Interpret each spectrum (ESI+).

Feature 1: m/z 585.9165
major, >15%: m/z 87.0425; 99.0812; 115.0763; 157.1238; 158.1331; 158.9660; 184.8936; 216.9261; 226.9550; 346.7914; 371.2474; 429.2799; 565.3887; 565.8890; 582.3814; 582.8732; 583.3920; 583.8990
Formula: undetermined. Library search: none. RT = 9.0 min

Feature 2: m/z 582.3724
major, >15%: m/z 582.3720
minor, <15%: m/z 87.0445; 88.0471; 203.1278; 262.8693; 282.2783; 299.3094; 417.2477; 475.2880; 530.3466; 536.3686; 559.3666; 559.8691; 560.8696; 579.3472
Losses from the precursor: CH2O2 to 536.3686. Formula: undetermined. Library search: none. RT = 8.6 min

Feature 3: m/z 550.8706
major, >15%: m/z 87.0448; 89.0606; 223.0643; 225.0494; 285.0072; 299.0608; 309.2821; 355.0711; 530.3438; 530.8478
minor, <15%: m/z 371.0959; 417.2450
Formula: undetermined. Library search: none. RT = 8.5 min

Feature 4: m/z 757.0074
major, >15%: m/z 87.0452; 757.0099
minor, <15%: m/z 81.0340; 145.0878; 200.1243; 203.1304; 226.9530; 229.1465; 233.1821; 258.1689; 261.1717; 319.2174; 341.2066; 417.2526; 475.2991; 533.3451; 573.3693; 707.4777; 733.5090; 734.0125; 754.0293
Formula: undetermined. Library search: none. RT = 9.4 min

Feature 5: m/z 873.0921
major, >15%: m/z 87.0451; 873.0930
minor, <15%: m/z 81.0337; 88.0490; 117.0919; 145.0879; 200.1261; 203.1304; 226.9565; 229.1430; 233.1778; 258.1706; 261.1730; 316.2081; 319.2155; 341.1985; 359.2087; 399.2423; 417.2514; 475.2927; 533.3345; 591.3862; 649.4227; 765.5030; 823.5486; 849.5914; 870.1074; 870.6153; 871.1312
Formula: undetermined. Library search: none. RT = 10.3 min

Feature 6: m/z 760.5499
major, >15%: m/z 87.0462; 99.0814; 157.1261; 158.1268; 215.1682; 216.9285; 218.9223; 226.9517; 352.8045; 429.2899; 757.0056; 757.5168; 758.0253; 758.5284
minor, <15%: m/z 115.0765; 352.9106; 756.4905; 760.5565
Formula: undetermined. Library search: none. RT = 10.1 min

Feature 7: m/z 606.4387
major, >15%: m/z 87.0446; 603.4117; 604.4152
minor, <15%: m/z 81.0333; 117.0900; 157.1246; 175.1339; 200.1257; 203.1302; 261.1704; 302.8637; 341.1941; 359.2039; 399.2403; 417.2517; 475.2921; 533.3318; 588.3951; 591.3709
Tentative formulas, best first: C35H60NO7+, score 0.19. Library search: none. RT = 8.7 min

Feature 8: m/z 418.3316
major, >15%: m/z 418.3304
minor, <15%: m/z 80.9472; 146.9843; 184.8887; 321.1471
Best ion formula, uncertain: C26H44NO3+. RT = 8.6 min

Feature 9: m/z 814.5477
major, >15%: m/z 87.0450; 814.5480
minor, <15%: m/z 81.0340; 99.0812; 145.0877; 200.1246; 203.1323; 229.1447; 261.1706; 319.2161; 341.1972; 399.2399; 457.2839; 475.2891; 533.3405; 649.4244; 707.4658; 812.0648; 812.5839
Formula: undetermined. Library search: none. RT = 9.9 min

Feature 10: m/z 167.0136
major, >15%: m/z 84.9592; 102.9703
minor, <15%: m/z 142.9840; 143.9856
Likely inorganic or metal-containing ion. RT = 5.9 min

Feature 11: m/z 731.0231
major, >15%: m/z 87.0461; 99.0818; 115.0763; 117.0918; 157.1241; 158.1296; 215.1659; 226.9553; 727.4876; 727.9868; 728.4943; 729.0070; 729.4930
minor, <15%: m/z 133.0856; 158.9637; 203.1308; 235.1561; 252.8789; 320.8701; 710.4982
Formula: undetermined. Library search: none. RT = 9.9 min

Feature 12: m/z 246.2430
major, >15%: m/z 228.2322 [C14H30NO+ (loss of H2O)]; 246.2424 [C14H32NO2+ precursor]
minor, <15%: m/z 88.0756 [C4H10NO+]; 102.0925 [C5H12NO+]; 106.0867 [C4H12NO2+]; 132.9662; 149.0146; 156.9886; 173.0085; 174.9956; 230.9279
Likely formula C14H31NO2 ([M+H]+, ion C14H32NO2+). RT = 4.8 min.
Candidates, with the chance of each: 2-[decyl(2-hydroxyethyl)amino]ethanol, CCCCCCCCCCN(CCO)CCO as [M+H]+ (0.16); Myristic acid, CCCCCCCCCCCCCC(=O)O as [M+NH4]+ (0.11); not listed (0.73)

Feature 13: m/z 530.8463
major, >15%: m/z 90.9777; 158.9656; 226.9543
Likely salt cluster ion: C5H9O12Cl2Na7K+. RT = 11.1 min

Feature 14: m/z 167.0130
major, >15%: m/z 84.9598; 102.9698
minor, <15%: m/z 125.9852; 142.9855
Likely inorganic or metal-containing ion. This scan alone may not settle the call. RT = 3.8 min

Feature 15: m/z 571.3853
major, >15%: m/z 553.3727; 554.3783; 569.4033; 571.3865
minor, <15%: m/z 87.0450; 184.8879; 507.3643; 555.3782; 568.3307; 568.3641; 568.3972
Losses from the precursor: H2O to 553.3727. Formula: undetermined. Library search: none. RT = 8.6 min

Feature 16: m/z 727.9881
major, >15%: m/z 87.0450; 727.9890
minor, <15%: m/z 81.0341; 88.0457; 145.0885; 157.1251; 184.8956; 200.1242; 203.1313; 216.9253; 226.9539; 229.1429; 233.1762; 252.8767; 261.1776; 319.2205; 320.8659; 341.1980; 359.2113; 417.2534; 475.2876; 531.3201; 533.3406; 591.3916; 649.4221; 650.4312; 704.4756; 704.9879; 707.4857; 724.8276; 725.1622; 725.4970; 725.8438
Formula: undetermined. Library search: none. RT = 9.2 min

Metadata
Organism: Mus musculus
Acquired on: maXis
Preparation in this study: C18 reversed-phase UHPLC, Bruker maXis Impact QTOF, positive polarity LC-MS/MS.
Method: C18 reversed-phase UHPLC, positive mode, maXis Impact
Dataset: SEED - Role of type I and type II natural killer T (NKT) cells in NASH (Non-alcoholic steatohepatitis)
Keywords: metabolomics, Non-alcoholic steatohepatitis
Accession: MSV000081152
